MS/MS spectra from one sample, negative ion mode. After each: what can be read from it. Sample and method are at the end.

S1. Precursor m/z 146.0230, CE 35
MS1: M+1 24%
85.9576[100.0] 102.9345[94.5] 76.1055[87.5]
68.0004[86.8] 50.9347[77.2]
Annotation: Likely inorganic or metal-containing ion. tR 23.6 min.

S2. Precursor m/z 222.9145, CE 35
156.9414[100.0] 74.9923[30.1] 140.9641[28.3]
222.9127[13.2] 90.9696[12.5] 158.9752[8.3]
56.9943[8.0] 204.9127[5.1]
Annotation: Likely inorganic or metal-containing ion. The spectrum may be mixed. tR 18.2 min.

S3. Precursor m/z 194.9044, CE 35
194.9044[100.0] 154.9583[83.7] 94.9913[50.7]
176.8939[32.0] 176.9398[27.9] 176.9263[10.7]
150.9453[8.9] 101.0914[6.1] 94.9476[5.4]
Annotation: Likely inorganic or metal-containing ion. tR 18.1 min.

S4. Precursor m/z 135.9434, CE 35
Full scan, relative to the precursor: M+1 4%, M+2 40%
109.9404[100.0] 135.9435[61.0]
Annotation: Likely inorganic or metal-containing ion. tR 23.6 min.

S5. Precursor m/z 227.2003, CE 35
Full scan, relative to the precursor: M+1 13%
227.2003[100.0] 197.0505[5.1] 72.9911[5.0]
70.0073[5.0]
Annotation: Best ion formula, uncertain: C14H27O2-. tR 20.7 min.

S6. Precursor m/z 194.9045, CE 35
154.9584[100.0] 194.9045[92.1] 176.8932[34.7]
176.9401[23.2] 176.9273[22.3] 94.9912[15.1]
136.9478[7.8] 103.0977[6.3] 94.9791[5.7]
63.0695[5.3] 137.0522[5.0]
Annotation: Likely inorganic or metal-containing ion. tR 19.3 min.

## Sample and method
Species: Mus musculus
Acquired on: Thermo Q Exactive Orbitrap
Preparation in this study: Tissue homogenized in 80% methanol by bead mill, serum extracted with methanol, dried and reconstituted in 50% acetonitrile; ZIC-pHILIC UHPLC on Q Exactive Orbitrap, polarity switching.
Time: embryonic day 18
Material: maternal serum
Treatment: 13C-glucose infusion of dam for 3 hours
Genotype: wild type dam
Health: normal pregnancy (euglycemic)
Study: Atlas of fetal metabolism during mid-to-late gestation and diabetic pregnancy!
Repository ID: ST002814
